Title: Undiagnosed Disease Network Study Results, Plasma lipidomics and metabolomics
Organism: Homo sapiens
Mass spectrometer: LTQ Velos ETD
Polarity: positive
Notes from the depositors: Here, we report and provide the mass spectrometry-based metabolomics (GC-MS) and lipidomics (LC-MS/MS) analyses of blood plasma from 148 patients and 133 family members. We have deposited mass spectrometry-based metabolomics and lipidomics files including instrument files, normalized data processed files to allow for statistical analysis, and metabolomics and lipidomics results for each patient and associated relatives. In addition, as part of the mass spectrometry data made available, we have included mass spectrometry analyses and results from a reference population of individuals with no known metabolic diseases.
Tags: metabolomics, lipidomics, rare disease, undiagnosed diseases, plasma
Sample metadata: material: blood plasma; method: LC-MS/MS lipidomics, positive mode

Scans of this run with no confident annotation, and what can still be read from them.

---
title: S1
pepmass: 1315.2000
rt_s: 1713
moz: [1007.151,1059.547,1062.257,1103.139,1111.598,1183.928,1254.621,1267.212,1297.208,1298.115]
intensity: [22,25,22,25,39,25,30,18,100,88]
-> The ion is C90H156NO4+. This ion alone may not settle the call.

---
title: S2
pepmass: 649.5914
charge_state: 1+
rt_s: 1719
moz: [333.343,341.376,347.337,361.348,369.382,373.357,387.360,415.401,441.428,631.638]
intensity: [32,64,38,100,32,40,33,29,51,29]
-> Tentative composition C45H77O2+. This scan alone may not settle the call.

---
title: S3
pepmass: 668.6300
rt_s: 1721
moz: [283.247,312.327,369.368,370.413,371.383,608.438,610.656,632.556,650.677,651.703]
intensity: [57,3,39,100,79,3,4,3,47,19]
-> Tentative composition C45H82NO2+. This scan alone may not settle the call. Some main peaks are unassigned, so the spectrum may be mixed.

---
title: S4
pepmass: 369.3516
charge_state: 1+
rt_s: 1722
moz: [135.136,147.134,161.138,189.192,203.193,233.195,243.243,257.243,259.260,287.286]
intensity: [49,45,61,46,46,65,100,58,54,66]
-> The ion is C27H45+. This scan alone may not settle the call. Some main peaks are unassigned, so the spectrum may be mixed.

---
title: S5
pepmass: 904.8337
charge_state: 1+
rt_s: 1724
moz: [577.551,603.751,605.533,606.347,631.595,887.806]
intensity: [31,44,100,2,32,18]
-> Tentative composition C57H110NO6+.

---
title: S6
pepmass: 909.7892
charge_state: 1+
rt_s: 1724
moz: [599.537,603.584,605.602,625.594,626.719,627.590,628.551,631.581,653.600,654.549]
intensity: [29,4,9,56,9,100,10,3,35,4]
annotation: ["C38H72NaO3+",null,null,null,null,"C39H79O5+",null,null,null,null]
-> Likely formula C57H106O6 ([M+Na]+, ion C57H106NaO6+). Class: Glycerolipids. This scan alone may not settle the call.

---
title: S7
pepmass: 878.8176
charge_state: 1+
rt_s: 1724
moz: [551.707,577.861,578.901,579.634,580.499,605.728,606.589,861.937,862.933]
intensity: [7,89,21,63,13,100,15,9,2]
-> Tentative composition C55H108NO6+.

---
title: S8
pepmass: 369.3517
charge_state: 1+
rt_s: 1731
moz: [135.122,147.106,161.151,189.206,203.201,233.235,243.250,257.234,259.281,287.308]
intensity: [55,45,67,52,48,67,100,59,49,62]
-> Tentative composition C27H45+. This scan alone may not settle the call. Some main peaks are unassigned, so the spectrum may be mixed.
